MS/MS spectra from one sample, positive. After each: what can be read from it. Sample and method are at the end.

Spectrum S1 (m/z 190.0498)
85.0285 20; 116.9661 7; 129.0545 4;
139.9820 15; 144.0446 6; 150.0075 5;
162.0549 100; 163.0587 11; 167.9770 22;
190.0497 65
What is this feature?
Losses from the precursor: CO to 162.0549. [M+H]+ of C10H7NO3, probably Kynurenic acid, O=C(O)c1cc(=O)c2ccccc2[nH]1. Likely class: Quinolines and derivatives. A better scan would help confirm this. Eluted at 2.6 min.
Candidates for C10H7NO3 [M+H]+, with the chance of each: Kynurenic acid, O=C(O)c1cc(=O)c2ccccc2[nH]1 (72%); other (28%)

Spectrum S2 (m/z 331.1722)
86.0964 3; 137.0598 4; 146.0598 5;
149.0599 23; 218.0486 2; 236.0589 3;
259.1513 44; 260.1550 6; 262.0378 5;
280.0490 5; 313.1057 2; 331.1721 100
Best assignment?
Best ion formula, uncertain: C14H28NaO7+. Eluted at 2.6 min.
Candidates for C14H28O7 [M+Na]+, with the chance of each: CCCOCCOCCOCCOCCOCCC(=O)O (44%); other (56%)

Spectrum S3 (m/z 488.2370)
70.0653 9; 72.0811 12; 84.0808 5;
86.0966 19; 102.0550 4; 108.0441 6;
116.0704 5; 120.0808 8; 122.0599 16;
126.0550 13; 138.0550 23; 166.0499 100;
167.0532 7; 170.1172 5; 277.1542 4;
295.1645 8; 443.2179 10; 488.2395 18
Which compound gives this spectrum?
Losses from the precursor: CH3NO to 443.2179. Low-mass fragments fit 138.0550 C7H8NO2+, 126.0550 C6H8NO2+, 86.0966 C5H12N+. Eluted at 2.6 min.

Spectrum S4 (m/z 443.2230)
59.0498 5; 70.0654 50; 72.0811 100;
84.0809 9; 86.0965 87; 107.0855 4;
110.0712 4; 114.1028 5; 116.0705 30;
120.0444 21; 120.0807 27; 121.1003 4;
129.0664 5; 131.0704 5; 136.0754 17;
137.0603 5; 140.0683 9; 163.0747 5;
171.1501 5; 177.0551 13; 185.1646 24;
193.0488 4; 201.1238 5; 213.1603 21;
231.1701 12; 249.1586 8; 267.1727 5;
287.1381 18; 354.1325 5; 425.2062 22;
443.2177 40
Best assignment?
Low-mass fragments fit 86.0965 C5H12N+, 72.0811 C4H10N+, 70.0654 C4H8N+. Eluted at 2.6 min.

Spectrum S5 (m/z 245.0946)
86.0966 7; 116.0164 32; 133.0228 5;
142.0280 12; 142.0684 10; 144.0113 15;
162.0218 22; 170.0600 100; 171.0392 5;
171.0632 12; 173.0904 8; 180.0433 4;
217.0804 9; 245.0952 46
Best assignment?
Composition C10H17N2O3S+; not identified further. A better scan would help confirm this. Eluted at 2.6 min.

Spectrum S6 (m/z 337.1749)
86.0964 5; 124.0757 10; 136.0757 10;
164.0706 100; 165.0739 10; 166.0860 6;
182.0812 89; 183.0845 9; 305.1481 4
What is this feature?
Ion C17H25N2O5+, likely [M+H]+ of C17H24N2O5; structure open. A better scan would help confirm this. Eluted at 2.7 min.

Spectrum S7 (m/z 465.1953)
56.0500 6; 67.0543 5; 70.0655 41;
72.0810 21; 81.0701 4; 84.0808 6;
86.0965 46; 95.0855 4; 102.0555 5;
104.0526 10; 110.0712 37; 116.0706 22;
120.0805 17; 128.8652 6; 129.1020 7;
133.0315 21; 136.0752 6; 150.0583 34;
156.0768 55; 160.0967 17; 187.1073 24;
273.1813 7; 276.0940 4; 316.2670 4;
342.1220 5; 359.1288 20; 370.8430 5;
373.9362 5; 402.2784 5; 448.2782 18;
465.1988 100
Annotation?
Low-mass fragments fit 116.0706 C5H10NO2+, 86.0965 C5H12N+, 70.0655 C4H8N+. Tentative formulas, best first: C25H29N4O3S+, score 0.18. Eluted at 2.7 min.

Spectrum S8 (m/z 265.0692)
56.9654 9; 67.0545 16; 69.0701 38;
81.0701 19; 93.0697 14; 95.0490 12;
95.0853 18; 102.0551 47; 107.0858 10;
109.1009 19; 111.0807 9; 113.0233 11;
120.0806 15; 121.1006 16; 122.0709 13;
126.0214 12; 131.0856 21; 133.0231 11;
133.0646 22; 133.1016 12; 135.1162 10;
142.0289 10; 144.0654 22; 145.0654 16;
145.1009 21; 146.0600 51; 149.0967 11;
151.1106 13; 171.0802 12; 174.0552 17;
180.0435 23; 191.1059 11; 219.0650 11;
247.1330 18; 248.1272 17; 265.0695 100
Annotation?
Losses from the precursor: CH2O2 to 219.0650. Best ion formula, uncertain: C12H10N4NaO2+. This ion alone may not settle the call. Eluted at 2.7 min.

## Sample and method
Organism or sample type: Mus musculus
Instrument: Q Exactive
Preparation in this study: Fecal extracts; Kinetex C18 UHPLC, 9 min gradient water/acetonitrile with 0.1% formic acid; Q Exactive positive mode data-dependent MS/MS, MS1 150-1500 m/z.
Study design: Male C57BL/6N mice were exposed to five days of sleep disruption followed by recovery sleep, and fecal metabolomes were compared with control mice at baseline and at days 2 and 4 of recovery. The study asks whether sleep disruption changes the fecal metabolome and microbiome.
Strain: C57BL/6N
Method: C18 UHPLC, Q Exactive, positive mode
Material: feces
Data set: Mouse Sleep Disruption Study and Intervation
Tags: Sleep Disruption
